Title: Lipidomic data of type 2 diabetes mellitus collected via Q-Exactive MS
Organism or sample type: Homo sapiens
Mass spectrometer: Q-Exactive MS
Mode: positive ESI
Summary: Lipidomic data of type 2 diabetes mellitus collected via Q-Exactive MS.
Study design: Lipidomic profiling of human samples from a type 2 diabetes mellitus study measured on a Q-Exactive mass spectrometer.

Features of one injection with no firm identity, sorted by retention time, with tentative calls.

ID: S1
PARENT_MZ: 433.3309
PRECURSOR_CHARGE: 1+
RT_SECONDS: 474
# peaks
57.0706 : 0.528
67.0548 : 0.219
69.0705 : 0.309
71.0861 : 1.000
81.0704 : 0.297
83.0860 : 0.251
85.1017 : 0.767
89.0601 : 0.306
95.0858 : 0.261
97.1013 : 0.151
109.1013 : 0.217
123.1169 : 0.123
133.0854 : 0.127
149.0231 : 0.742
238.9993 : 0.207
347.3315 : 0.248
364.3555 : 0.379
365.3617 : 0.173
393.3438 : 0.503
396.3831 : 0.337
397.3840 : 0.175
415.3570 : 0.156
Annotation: C27H45O4+; most likely C27H44O4 as [M+H]+. No structure assigned. (p = 0.74).
Fragment ions: 347.3315: C24H43O+ loss of C3H2O3; 149.0231: C8H5O3+; 123.1169: C9H15+; 109.1013: C8H13+; 97.1013: C7H13+; 95.0858: C7H11+; 85.1017: C6H13+; 83.0860: C6H11+; 81.0704: C6H9+; 71.0861: C5H11+; 69.0705: C5H9+; 67.0548: C5H7+; 57.0706: C4H9+

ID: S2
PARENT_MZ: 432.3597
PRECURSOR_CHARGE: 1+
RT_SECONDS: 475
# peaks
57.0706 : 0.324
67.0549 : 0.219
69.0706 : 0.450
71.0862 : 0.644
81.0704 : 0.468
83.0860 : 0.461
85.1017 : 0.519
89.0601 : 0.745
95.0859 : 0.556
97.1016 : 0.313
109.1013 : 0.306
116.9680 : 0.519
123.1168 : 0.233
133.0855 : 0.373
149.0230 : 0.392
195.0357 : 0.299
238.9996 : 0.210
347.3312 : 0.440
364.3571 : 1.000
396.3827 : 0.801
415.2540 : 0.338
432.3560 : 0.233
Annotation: Low-mass fragments fit 123.1168 C9H15+, 109.1013 C8H13+, 97.1016 C7H13+, 95.0859 C7H11+, 89.0601 C4H9O2+, 85.1017 C6H13+, 83.0860 C6H11+, 81.0704 C6H9+, 67.0549 C5H7+. Commonly read as 89.0601 (polyethylene glycol unit), though other structures fit.

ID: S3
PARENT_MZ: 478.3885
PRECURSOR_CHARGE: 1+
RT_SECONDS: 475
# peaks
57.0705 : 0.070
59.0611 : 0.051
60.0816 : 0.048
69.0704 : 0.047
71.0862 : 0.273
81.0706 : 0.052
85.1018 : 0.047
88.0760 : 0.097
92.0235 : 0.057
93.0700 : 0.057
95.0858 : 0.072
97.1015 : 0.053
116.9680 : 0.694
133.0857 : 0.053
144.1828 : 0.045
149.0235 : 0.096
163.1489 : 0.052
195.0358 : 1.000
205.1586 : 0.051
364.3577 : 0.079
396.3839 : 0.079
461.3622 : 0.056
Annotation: Low-mass fragments fit 163.1489 C12H19+, 133.0857 C6H13O3+, 97.1015 C7H13+, 95.0858 C7H11+, 93.0700 C7H9+, 88.0760 C4H10NO+, 71.0862 C5H11+.

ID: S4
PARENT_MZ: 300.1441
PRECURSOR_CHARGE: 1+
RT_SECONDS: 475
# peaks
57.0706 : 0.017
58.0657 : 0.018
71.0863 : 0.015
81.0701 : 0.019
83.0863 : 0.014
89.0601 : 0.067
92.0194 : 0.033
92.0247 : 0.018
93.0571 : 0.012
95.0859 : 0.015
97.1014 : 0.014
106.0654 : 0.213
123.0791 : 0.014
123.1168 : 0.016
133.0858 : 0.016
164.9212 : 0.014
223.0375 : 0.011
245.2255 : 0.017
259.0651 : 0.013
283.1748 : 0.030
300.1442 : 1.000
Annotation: Tentative formulas, best first: C14H22NO6+, score 0.52. Under C14H22NO6+: fragment formulas: 133.0858 C6H13O3+, 123.1168 C9H15+, 106.0654 C7H8N+, 97.1014 C7H13+, 95.0859 C7H11+, 89.0601 C4H9O2+, 83.0863 C6H11+, 81.0701 C6H9+, 71.0863 C5H11+, 58.0657 C3H8N+, 57.0706 C4H9+.

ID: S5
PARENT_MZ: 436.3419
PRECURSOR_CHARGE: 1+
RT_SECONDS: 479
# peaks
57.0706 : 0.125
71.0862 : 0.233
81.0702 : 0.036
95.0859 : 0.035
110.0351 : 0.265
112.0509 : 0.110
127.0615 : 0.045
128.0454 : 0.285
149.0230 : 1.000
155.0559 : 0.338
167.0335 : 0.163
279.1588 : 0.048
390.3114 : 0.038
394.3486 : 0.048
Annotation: [M+NH4]+ of C26H42O4; a weak lead is Diisononyl phthalate, CC(C)CCCCCCOC(=O)c1ccccc1C(=O)OCCCCCCC(C)C or something close to it. (p = 0.60).
Ranked candidates for C26H42O4 [M+NH4]+: Diisononyl phthalate, CC(C)CCCCCCOC(=O)c1ccccc1C(=O)OCCCCCCC(C)C 0.05; bis(3,5,5-trimethylhexyl) benzene-1,4-dicarboxylate, CC(CCOC(=O)c1ccc(C(=O)OCCC(C)CC(C)(C)C)cc1)CC(C)(C)C 0.04; bis(3,5,5-trimethylhexyl) benzene-1,3-dicarboxylate, CC(CCOC(=O)c1cccc(C(=O)OCCC(C)CC(C)(C)C)c1)CC(C)(C)C 0.03; other 0.88
Fragment ions: 279.1588: C16H23O4+; 167.0335: C8H7O4+; 149.0230: C8H5O3+; 71.0862: C5H11+; 57.0706: C4H9+

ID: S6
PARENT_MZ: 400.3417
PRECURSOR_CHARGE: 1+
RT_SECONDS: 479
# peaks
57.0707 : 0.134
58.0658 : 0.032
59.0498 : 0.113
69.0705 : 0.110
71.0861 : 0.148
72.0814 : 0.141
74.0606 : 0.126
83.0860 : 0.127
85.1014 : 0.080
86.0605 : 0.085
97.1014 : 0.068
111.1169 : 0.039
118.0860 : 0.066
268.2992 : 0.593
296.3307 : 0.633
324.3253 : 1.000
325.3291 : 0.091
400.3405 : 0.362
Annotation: The ion is C23H46NO4+.

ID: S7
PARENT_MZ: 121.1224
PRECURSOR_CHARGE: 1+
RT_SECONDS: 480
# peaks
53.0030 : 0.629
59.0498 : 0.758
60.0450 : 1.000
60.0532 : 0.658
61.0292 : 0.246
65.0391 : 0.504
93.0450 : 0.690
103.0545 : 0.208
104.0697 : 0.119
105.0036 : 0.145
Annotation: No confident match or formula.

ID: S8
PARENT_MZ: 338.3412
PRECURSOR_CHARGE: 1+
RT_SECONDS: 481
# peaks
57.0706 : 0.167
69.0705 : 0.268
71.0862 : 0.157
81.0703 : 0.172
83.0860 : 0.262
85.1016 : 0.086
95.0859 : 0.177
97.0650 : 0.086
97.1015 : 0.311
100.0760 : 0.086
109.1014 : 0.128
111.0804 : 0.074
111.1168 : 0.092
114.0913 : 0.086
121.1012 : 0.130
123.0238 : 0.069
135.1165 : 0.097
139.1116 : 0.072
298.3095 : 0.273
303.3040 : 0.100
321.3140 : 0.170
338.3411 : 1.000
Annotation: Tentatively the lipid FA 22:1 amide (C22H43NO, [M+H]+). (p = 0.57).
Fragment ions: 338.3411: C22H44NO+ (precursor); 139.1116: C9H15O+; 135.1165: C10H15+; 121.1012: C9H13+; 114.0913: C6H12NO+; 111.1168: C8H15+; 111.0804: C7H11O+; 109.1014: C8H13+; 100.0760: C5H10NO+; 97.1015: C7H13+; 97.0650: C6H9O+; 95.0859: C7H11+; 85.1016: C6H13+; 83.0860: C6H11+; 81.0703: C6H9+; 71.0862: C5H11+; 69.0705: C5H9+; 57.0706: C4H9+

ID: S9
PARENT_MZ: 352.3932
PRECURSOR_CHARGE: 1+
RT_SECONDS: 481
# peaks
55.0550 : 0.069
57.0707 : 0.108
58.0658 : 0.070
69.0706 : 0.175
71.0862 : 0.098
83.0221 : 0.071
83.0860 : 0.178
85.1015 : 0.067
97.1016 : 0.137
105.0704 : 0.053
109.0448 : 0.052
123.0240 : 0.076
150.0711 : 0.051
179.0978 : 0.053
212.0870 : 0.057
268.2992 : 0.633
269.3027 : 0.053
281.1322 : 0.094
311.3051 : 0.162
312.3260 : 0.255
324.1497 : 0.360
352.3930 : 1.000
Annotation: Ion formula probably C24H50N+.

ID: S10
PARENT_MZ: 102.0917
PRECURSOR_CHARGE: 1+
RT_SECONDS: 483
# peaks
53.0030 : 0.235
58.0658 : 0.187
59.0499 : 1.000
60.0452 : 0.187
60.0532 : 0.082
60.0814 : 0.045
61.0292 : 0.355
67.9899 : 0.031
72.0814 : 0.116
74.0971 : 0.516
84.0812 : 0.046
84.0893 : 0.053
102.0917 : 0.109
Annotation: Ion formula probably C5H12NO+. (p = 0.90).
Fragment ions: 102.0917: C5H12NO+ (precursor); 84.0812: C5H10N+ loss of H2O; 74.0971: C4H12N+ loss of CO; 72.0814: C4H10N+ loss of CH2O; 60.0814: C3H10N+ loss of C2H2O; 60.0452: C2H6NO+ loss of C3H6; 59.0499: C3H7O+ loss of C2H5N; 58.0658: C3H8N+ loss of C2H4O

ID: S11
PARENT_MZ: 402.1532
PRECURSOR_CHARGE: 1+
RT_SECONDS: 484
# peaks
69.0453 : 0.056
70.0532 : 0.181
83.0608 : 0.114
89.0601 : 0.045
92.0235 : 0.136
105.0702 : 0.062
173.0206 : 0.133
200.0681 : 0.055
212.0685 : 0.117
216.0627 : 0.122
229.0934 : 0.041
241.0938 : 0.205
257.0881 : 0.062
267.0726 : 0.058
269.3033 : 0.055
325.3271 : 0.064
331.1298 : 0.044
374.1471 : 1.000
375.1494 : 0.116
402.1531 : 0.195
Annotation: Low-mass fragments fit 105.0702 C8H9+, 83.0608 C4H7N2+, 69.0453 C3H5N2+.

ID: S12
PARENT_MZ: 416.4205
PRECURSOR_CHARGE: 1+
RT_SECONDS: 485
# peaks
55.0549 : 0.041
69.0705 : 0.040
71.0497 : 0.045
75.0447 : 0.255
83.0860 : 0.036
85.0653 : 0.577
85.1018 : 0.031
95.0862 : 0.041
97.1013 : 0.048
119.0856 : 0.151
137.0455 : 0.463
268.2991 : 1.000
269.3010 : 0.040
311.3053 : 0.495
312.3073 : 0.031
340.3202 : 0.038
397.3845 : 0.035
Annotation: Low-mass fragments fit 119.0856 C9H11+, 85.0653 C5H9O+, 75.0447 C3H7O2+.

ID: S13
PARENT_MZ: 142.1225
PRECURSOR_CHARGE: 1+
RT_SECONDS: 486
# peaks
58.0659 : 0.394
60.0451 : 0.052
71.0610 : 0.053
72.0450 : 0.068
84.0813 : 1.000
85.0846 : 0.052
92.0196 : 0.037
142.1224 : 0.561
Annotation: C8H16NO+; most likely C8H15NO as [M+H]+. No structure assigned. (p = 0.72).
Fragment ions: 142.1224: C8H16NO+ (precursor); 84.0813: C5H10N+ loss of C3H6O; 72.0450: C3H6NO+ loss of C5H10; 60.0451: C2H6NO+ loss of C6H10; 58.0659: C3H8N+ loss of C5H8O

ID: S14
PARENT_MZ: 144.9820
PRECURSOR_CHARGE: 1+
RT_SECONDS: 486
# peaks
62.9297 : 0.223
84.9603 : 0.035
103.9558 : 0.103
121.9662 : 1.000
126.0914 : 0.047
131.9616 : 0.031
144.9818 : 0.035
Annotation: Likely inorganic or metal-containing ion. (p = 0.80)

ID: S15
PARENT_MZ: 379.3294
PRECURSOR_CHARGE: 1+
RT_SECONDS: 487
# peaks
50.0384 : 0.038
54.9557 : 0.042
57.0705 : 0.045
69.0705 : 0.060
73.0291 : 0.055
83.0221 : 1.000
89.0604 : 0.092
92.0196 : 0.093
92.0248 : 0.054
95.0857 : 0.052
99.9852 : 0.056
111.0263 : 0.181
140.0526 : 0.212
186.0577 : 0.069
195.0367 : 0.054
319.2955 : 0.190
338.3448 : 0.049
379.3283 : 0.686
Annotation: Low-mass fragments fit 95.0857 C7H11+, 92.0248 C4H2N3+, 89.0604 C4H9O2+.

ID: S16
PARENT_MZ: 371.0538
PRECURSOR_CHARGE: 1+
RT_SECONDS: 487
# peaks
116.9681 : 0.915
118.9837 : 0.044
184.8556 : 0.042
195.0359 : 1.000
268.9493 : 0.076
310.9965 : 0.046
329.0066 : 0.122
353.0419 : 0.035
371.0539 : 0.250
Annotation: Likely metal adduct ion. (p = 0.78)

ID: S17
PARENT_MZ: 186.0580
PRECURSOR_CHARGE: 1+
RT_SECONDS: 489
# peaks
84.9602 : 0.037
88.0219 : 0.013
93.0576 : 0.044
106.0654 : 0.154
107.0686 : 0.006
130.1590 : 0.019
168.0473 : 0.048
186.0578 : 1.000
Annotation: Ion formula probably C8H12NO2S+. (p = 0.62).
Fragment ions: 186.0578: C8H12NO2S+ (precursor); 168.0473: C8H10NOS+ loss of H2O; 106.0654: C7H8N+ loss of CH4O2S; 93.0576: C6H7N+•; 88.0219: C3H6NS+ loss of C5H6O2

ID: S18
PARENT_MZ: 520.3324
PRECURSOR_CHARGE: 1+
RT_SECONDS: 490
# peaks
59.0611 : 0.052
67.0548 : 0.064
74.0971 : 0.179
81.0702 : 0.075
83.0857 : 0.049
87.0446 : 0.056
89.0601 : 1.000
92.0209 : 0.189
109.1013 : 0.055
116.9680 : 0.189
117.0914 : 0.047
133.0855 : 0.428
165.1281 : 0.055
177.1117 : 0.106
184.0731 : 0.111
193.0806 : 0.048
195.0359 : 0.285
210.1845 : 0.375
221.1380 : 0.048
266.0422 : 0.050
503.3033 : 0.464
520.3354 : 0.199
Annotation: Tentatively undecaethylene glycol, OCCOCCOCCOCCOCCOCCOCCOCCOCCOCCOCCO (C22H46O12, [M+NH4]+). Class: Organooxygen compounds. (p = 0.58).
Ranked candidates for C22H46O12 [M+NH4]+: undecaethylene glycol, OCCOCCOCCOCCOCCOCCOCCOCCOCCOCCOCCO 0.58; other 0.42
Fragment ions: 520.3354: C22H50NO12+ (precursor); 221.1380: C10H21O5+; 184.0731: C9H12O4+•; 177.1117: C8H17O4+; 165.1281: C11H17O+; 133.0855: C6H13O3+; 117.0914: C6H13O2+; 109.1013: C8H13+; 89.0601: C4H9O2+; 87.0446: C4H7O2+; 83.0857: C6H11+; 81.0702: C6H9+; 67.0548: C5H7+

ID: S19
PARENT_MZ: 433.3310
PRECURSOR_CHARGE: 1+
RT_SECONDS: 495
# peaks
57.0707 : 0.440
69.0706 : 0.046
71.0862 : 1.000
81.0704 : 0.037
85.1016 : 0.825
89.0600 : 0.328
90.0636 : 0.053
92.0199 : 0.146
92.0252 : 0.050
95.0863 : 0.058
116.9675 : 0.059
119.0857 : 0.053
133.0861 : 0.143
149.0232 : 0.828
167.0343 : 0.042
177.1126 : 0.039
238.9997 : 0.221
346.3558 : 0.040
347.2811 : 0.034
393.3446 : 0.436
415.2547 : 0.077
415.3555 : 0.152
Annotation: C27H45O4+; most likely C27H44O4 as [M+H]+. No structure assigned. (p = 0.74).
Fragment ions: 167.0343: C8H7O4+; 149.0232: C8H5O3+; 119.0857: C9H11+; 95.0863: C7H11+; 85.1016: C6H13+; 71.0862: C5H11+; 69.0706: C5H9+; 57.0707: C4H9+

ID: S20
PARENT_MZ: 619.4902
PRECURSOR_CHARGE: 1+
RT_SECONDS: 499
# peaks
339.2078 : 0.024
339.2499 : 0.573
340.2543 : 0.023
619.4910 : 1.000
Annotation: Ion formula probably C36H68NaO6+. A better scan would help confirm this.

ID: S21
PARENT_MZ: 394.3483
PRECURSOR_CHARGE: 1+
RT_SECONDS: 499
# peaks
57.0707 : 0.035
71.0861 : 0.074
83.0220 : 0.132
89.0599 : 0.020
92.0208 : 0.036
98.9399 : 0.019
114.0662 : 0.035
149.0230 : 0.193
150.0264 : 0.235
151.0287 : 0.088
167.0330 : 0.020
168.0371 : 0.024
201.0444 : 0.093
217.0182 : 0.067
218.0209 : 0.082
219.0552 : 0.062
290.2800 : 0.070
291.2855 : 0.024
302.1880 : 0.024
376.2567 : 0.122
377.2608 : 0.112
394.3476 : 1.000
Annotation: Low-mass fragments fit 114.0662 C4H8N3O+, 89.0599 C4H9O2+, 71.0861 C5H11+.

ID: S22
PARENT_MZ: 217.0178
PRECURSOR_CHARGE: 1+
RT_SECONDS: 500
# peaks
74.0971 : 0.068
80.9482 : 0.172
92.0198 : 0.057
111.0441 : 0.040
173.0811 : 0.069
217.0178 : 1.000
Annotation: Likely inorganic or metal-containing ion. A better scan would help confirm this. (p = 0.78)
